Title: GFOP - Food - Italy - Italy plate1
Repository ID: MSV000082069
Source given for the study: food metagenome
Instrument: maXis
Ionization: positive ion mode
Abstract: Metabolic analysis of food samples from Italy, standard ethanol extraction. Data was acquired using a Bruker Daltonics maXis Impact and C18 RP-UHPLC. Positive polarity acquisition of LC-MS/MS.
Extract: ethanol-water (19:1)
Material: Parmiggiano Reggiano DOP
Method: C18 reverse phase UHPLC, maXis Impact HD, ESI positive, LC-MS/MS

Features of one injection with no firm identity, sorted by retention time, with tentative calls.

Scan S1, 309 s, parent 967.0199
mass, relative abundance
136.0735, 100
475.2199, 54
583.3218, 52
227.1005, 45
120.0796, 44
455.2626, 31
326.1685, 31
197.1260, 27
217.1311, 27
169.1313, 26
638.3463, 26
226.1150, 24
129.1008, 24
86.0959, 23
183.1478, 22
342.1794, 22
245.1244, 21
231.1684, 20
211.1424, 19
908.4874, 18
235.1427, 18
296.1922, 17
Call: Low-mass fragments fit 86.0959 C5H12N+. Possible markers: 86.0959 (leucine or isoleucine immonium).

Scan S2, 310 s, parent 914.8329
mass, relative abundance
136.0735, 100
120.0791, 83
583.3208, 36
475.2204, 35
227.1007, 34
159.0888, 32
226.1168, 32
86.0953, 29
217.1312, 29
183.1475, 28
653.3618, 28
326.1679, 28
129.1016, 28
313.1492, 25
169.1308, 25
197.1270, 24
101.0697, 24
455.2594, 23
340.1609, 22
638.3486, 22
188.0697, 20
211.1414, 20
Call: Low-mass fragments fit 101.0697 C4H9N2O+, 86.0953 C5H12N+. Possible markers: 86.0953 (leucine or isoleucine immonium).

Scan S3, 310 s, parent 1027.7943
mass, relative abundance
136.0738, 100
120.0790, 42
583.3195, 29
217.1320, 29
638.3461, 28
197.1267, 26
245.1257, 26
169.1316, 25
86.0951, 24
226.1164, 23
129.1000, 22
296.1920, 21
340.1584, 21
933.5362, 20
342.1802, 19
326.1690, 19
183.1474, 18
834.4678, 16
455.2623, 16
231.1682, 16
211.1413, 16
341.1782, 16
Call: Low-mass fragments fit 86.0951 C5H12N+. Possible markers: 86.0951 (leucine or isoleucine immonium).

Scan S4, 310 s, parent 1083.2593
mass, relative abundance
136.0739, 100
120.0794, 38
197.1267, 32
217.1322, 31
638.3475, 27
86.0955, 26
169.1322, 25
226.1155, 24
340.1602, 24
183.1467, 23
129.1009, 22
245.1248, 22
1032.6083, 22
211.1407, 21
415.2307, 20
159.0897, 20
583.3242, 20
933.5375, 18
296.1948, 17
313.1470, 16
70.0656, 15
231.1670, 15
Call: Low-mass fragments fit 86.0955 C5H12N+, 70.0656 C4H8N+. Possible markers: 86.0955 (leucine or isoleucine immonium), 70.0656 (proline immonium).

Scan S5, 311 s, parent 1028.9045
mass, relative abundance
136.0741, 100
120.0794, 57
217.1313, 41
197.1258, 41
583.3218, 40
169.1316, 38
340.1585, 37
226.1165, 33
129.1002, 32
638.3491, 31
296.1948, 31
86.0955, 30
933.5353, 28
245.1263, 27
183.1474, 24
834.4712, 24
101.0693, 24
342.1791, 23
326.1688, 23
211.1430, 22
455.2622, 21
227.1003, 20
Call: Low-mass fragments fit 101.0693 C4H9N2O+, 86.0955 C5H12N+. Possible markers: 86.0955 (leucine or isoleucine immonium).

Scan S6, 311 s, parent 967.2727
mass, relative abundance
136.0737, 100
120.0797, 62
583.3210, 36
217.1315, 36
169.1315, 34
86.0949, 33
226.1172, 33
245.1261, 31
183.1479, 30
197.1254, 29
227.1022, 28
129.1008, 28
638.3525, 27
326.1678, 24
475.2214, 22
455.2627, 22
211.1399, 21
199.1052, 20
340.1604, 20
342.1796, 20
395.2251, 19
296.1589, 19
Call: Low-mass fragments fit 120.0797 C8H10N+, 86.0949 C5H12N+. Possible markers: 120.0797 (phenylalanine immonium), 86.0949 (leucine or isoleucine immonium).

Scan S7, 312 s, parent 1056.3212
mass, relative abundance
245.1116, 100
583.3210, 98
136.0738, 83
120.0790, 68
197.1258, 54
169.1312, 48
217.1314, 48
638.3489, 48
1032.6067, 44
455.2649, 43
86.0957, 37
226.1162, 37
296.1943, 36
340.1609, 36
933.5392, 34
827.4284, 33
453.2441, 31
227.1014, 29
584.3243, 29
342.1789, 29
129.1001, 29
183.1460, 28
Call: Low-mass fragments fit 86.0957 C5H12N+. Possible markers: 86.0957 (leucine or isoleucine immonium).

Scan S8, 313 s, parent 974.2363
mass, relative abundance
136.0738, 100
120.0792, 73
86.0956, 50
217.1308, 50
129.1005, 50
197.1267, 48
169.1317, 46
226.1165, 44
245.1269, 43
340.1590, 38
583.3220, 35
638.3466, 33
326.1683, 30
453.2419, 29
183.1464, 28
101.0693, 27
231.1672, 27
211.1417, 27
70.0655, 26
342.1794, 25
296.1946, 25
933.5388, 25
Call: Low-mass fragments fit 101.0693 C4H9N2O+, 86.0956 C5H12N+, 70.0655 C4H8N+. Possible markers: 86.0956 (leucine or isoleucine immonium), 70.0655 (proline immonium).

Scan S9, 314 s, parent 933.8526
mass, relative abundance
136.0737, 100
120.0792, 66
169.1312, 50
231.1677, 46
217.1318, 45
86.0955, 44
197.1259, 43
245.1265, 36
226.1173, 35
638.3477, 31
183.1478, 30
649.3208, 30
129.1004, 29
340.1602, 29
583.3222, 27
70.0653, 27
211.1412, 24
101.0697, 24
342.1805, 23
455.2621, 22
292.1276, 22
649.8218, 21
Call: Low-mass fragments fit 101.0697 C4H9N2O+, 86.0955 C5H12N+, 70.0653 C4H8N+. Possible markers: 86.0955 (leucine or isoleucine immonium), 70.0653 (proline immonium).

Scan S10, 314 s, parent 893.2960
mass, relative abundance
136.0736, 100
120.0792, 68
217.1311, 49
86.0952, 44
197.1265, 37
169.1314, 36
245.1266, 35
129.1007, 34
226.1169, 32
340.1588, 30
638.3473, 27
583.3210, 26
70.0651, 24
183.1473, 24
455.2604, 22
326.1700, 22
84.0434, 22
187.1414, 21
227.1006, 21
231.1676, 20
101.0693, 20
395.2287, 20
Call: Low-mass fragments fit 101.0693 C4H9N2O+, 86.0952 C5H12N+, 70.0651 C4H8N+. Possible markers: 86.0952 (leucine or isoleucine immonium), 70.0651 (proline immonium).

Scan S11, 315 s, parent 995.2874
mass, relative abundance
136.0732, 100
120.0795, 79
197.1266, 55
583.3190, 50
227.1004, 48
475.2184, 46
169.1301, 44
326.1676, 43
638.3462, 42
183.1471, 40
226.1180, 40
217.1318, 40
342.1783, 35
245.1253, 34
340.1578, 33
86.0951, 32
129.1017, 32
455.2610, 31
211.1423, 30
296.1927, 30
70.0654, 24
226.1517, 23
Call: Low-mass fragments fit 86.0951 C5H12N+, 70.0654 C4H8N+. Possible markers: 86.0951 (leucine or isoleucine immonium), 70.0654 (proline immonium).

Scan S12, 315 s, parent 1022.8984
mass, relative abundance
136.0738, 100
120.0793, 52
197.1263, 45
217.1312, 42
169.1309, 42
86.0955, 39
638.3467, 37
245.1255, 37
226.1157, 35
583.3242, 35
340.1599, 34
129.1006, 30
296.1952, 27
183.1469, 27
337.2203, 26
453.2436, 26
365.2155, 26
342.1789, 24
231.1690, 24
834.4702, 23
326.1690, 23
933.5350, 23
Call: Low-mass fragments fit 86.0955 C5H12N+. Possible markers: 86.0955 (leucine or isoleucine immonium).

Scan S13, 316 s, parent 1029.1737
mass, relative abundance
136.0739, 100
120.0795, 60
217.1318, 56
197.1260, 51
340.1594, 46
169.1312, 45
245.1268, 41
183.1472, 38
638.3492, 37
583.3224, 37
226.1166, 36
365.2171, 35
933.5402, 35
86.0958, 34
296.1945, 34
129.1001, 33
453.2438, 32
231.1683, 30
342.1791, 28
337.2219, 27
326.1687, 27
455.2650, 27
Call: Low-mass fragments fit 86.0958 C5H12N+. Possible markers: 86.0958 (leucine or isoleucine immonium).

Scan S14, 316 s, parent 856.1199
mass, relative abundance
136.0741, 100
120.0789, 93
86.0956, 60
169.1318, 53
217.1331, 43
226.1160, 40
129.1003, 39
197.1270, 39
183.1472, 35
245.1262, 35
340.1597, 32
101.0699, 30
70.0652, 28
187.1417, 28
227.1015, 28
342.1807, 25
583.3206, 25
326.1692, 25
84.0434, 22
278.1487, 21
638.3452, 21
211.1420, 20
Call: Low-mass fragments fit 101.0699 C4H9N2O+, 86.0956 C5H12N+, 70.0652 C4H8N+. Possible markers: 86.0956 (leucine or isoleucine immonium), 70.0652 (proline immonium).

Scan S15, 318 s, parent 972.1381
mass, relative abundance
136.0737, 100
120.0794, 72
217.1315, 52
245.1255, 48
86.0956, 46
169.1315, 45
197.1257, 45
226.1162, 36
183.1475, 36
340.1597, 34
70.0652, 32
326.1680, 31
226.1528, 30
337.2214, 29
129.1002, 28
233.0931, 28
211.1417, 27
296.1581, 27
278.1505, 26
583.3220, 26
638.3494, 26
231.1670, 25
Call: Low-mass fragments fit 86.0956 C5H12N+, 70.0652 C4H8N+. Possible markers: 86.0956 (leucine or isoleucine immonium), 70.0652 (proline immonium).
